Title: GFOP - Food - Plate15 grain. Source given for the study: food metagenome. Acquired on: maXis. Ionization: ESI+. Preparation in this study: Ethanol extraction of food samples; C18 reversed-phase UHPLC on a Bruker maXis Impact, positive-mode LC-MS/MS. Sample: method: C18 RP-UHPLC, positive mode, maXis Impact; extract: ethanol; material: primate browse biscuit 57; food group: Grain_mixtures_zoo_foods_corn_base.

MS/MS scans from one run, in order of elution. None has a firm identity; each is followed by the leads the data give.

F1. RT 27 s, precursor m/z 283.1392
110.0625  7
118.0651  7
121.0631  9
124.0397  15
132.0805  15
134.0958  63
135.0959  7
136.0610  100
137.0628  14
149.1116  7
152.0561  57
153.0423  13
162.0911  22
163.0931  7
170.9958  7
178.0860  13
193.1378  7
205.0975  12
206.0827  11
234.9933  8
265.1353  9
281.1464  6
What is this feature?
Low-mass fragments fit 134.0958 C9H12N+, 124.0397 C6H6NO2+, 118.0651 C8H8N+.

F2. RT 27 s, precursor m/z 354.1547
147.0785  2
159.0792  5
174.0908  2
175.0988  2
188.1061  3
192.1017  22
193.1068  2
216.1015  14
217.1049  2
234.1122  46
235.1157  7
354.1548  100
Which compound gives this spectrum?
Best ion formula, uncertain: C17H24NO7+. (p = 0.67).
Peak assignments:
159.0792 = C11H11O+
188.1061 = C12H14NO+
192.1017 = C11H14NO2+
216.1015 = C13H14NO2+
234.1122 = C13H16NO3+
354.1548 = C17H24NO7+ precursor

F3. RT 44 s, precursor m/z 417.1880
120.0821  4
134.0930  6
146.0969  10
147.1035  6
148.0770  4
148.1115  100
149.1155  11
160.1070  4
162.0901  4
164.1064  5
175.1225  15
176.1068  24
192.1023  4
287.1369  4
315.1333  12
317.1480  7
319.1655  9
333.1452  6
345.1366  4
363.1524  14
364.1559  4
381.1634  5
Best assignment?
Low-mass fragments fit 148.1115 C10H14N+, 146.0969 C10H12N+.

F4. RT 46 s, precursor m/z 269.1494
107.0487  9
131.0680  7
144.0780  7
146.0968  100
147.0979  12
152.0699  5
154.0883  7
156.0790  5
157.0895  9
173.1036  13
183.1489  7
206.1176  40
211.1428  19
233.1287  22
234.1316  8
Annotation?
Best ion formula, uncertain: C13H21N2O4+. (p = 0.59).
Peak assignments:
107.0487 = C7H7O+
146.0968 = C10H12N+
152.0699 = C8H10NO2+
183.1489 = C10H19N2O+ (C3H2O3 lost)
206.1176 = C12H16NO2+ (CH5NO2 lost)
211.1428 = C11H19N2O2+ (C2H2O2 lost)
233.1287 = C13H17N2O2+ (2 H2O lost)

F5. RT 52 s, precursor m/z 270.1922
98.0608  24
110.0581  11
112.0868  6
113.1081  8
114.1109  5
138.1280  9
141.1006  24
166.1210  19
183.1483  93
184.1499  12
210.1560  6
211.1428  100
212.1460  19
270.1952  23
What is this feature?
Tentatively cyclo(L-Leu-Arg), CC(C)CC1NC(=O)C(CCCNC(=N)N)NC1=O or a related isomer (C12H23N5O2, [M+H]+). Class: Carboxylic acids and derivatives. (p = 0.63).
Candidates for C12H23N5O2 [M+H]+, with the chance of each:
cyclo(L-Leu-Arg), CC(C)CC1NC(=O)C(CCCNC(=N)N)NC1=O 63%
CCC(C)C1NC(=O)C(CCCNC(=N)N)NC1=O (in silico) 5%
not listed 32%
Peak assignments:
98.0608 = C5H8NO+
110.0581 = C4H6N4+•
112.0868 = C5H10N3+
113.1081 = C6H13N2+
138.1280 = C9H16N+
166.1210 = C8H14N4+•
183.1483 = C10H19N2O+ (C2H5N3O lost)
211.1428 = C11H19N2O2+ (CH5N3 lost)
270.1952 = C12H24N5O2+ precursor

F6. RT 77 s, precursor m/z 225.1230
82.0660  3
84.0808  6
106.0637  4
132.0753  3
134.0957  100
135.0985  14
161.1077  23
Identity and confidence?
Best ion formula, uncertain: C11H17N2O3+. (p = 0.63).
Peak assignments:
84.0808 = C5H10N+
134.0957 = C9H12N+ (C2H5NO3 lost)
161.1077 = C10H13N2+ (CH2O2 + H2O lost)

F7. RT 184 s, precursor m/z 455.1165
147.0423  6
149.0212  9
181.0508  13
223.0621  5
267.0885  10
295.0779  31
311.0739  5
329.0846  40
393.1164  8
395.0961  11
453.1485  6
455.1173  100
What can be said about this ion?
Likely Licoagroside B, Cc1occc(=O)c1OC1OC(COC(=O)CC(C)(O)CC(=O)O)C(O)C(O)C1O or a close isomer (C18H24O12, [M+Na]+). Class: Saccharolipids. (p = 0.77).
Candidates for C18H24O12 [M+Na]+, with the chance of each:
Licoagroside B, Cc1occc(=O)c1OC1OC(COC(=O)CC(C)(O)CC(=O)O)C(O)C(O)C1O 77%
not listed 23%
Peak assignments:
147.0423 = C7H8NaO2+
149.0212 = C6H6NaO3+
295.0779 = C12H16NaO7+
393.1164 = C17H22NaO9+ (CH2O3 lost)
455.1173 = C18H24NaO12+ precursor

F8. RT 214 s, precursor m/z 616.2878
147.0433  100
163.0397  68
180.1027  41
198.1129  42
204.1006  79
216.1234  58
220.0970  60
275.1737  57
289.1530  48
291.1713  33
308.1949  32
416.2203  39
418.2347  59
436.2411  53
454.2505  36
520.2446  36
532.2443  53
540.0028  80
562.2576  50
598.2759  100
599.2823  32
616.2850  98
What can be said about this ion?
Losses from the precursor: H2O to 598.2759, 3 H2O to 562.2576.
